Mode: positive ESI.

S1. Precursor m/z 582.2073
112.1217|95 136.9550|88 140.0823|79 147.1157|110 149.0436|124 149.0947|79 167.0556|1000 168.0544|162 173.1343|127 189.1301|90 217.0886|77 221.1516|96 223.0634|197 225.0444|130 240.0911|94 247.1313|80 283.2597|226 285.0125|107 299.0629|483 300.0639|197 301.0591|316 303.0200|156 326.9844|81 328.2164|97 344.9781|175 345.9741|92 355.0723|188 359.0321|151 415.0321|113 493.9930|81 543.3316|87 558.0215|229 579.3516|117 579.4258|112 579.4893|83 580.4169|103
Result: Likely siloxane background ion. This scan alone may not settle the call. It comes off at 7.7 min.

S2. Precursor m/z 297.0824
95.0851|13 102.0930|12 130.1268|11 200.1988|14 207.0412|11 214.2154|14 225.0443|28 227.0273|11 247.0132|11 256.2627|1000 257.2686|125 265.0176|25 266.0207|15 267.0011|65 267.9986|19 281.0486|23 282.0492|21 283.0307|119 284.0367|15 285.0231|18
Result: Likely metal adduct ion. It comes off at 7.2 min.

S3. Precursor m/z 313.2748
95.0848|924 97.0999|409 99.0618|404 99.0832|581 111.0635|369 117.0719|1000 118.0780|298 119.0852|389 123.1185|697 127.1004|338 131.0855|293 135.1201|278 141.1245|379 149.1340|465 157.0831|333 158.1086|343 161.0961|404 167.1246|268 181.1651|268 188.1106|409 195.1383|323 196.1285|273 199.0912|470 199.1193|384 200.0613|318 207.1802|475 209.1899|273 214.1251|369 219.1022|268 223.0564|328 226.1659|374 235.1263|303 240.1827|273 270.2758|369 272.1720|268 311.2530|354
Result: Best ion formula, uncertain: C19H37O3+. Possibly formed in the source. It comes off at 7.6 min.

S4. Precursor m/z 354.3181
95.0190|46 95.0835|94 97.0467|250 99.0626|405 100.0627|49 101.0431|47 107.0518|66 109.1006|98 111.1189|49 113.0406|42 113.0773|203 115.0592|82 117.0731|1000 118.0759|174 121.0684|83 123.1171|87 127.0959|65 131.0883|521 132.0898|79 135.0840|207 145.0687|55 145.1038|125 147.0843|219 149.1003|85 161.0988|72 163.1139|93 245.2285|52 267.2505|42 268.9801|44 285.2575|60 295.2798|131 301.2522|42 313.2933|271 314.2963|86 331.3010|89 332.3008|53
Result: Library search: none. No formula scored well. Low-mass fragments fit 123.1171 C9H15+, 109.1006 C8H13+. It comes off at 7.5 min.

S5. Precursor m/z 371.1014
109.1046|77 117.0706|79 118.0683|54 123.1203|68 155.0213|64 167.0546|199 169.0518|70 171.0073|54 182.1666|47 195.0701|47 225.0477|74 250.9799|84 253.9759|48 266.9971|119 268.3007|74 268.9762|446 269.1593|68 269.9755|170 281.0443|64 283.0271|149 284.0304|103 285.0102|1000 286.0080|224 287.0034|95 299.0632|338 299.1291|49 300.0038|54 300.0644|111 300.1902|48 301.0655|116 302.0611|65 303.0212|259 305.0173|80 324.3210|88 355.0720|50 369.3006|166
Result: Likely siloxane background ion. It comes off at 7.6 min.

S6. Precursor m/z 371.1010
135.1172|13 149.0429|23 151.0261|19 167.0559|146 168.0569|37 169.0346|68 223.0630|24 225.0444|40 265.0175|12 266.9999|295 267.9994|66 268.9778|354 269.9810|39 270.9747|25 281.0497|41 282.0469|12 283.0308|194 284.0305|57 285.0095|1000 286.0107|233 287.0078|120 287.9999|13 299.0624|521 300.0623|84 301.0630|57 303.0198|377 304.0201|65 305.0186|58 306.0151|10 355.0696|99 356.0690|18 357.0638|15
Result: Likely siloxane background ion. It comes off at 7.7 min.

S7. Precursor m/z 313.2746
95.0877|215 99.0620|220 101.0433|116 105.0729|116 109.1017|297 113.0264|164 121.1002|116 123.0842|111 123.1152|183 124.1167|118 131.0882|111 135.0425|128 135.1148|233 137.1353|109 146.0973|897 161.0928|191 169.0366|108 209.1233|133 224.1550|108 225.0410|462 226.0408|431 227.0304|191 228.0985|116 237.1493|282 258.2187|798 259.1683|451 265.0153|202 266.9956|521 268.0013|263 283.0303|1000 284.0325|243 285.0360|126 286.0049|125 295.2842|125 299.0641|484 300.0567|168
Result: Best ion formula, uncertain: C19H37O3+. Possibly formed in the source. It comes off at 7.3 min.

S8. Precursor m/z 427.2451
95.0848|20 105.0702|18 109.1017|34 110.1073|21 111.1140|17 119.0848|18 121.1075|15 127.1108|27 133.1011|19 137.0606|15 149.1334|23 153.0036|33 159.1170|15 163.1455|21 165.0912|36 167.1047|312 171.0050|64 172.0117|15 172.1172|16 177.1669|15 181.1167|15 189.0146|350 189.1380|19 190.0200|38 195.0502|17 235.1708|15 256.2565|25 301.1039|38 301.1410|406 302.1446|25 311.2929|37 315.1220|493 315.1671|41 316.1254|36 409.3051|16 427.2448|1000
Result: The ion is C24H36NaO5+. This scan alone may not settle the call. It comes off at 7.3 min.

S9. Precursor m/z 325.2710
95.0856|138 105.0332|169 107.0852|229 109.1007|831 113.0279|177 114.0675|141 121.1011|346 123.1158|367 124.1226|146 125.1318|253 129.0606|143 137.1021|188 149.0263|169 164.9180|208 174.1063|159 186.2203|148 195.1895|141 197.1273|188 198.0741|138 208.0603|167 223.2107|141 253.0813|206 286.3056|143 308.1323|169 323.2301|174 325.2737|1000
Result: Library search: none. No formula scored well. Low-mass fragments fit 125.1318 C9H17+, 121.1011 C9H13+, 109.1007 C8H13+, 107.0852 C8H11+, 95.0856 C7H11+. It comes off at 7.5 min.

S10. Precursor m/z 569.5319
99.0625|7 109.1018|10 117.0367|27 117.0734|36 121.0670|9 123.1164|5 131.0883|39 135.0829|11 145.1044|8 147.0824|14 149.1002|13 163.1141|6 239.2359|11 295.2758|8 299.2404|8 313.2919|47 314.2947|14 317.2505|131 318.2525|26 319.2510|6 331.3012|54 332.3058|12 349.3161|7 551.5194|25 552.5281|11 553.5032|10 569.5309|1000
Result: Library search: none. Ranked ion formulas (unconfirmed): C36H73O2S+ 0.10. Low-mass fragments fit 109.1018 C8H13+. It comes off at 7.7 min.

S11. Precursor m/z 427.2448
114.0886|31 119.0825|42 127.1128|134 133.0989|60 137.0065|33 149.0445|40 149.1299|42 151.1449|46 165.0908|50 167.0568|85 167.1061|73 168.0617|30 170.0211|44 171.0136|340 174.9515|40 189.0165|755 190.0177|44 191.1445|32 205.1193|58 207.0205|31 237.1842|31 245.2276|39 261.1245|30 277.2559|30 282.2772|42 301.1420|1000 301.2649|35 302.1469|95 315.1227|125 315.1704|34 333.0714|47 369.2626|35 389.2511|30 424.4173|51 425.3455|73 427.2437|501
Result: Likely formula C24H36O5 ([M+Na]+, ion C24H36NaO5+). It comes off at 7.4 min.
Peaks: 149.0445 C5H9O5+; 165.0908 C10H13O2+; 167.1061 C10H15O2+; 189.0165 C8H6NaO4+; 205.1193 C11H18NaO2+; 427.2437 C24H36NaO5+ precursor
Chance of each structure for C24H36O5 [M+Na]+: 38% 2-O-octanoyl 1-O-octyl benzene-1,2-dicarboxylate, CCCCCCCCOC(=O)c1ccccc1C(=O)OC(=O)CCCCCCC; 62% none of these

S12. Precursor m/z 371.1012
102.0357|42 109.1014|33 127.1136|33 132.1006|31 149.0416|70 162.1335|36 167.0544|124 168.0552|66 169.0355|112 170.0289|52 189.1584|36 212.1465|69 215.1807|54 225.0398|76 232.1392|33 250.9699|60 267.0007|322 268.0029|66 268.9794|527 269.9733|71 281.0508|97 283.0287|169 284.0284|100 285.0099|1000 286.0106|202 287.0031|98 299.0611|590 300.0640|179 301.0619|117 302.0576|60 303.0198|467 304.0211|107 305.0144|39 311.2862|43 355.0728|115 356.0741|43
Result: Likely siloxane background ion. It comes off at 7.6 min.

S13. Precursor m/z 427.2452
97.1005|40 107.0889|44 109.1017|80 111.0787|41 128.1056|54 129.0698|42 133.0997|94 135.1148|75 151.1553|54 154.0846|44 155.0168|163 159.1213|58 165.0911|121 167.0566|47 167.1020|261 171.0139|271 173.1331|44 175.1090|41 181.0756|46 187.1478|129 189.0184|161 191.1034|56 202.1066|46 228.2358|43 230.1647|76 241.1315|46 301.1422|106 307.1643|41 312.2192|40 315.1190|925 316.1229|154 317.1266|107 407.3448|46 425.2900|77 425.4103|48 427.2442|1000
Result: Best ion formula, uncertain: C24H36NaO5+. It comes off at 7.5 min.
Peaks: 97.1005 C7H13+; 109.1017 C8H13+; 111.0787 C5H12NaO+; 129.0698 C10H9+; 165.0911 C10H13O2+; 173.1331 C13H17+; 175.1090 C10H16NaO+; 187.1478 C14H19+; 191.1034 C10H16NaO2+; 315.1190 C16H20NaO5+ (loss of C8H16); 427.2442 C24H36NaO5+ precursor

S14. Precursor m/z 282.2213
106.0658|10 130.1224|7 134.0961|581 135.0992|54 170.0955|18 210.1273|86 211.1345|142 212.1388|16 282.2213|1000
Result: [M+H]+ of C20H27N; best candidate, uncertain: N-phenyl-4-(2,4,4-trimethylpentan-2-yl)aniline, CC(C)(C)CC(C)(C)c1ccc(Nc2ccccc2)cc1. Likely class: Benzene and substituted derivatives. It comes off at 7.6 min.
Peaks: 134.0961 C9H12N+ (loss of C11H16); 210.1273 C15H16N+ (loss of C5H12); 211.1345 C15H17N+•; 282.2213 C20H28N+ precursor
Chance of each structure for C20H27N [M+H]+: 58% N-phenyl-4-(2,4,4-trimethylpentan-2-yl)aniline, CC(C)(C)CC(C)(C)c1ccc(Nc2ccccc2)cc1; 10% DBDPA, CC(C)(C)c1ccc(Nc2ccc(C(C)(C)C)cc2)cc1; 6% 4-(2-methylheptan-2-yl)-N-phenylaniline, CCCCCC(C)(C)c1ccc(Nc2ccccc2)cc1; 26% none of these

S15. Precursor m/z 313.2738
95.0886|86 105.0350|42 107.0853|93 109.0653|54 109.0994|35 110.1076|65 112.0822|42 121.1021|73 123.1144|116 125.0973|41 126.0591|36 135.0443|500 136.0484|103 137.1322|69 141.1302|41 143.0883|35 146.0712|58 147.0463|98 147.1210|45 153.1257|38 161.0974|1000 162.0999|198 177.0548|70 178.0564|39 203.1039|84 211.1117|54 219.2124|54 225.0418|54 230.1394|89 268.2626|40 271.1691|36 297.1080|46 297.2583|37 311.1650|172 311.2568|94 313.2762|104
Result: Best ion formula, uncertain: C19H37O3+. The call may need more than this one scan. It comes off at 7.2 min.

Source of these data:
Instrument: maXis
Study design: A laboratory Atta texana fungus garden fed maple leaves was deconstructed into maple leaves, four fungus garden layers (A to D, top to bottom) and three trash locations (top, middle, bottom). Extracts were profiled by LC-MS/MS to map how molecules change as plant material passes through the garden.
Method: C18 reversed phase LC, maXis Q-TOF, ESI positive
Run type: blank
Project: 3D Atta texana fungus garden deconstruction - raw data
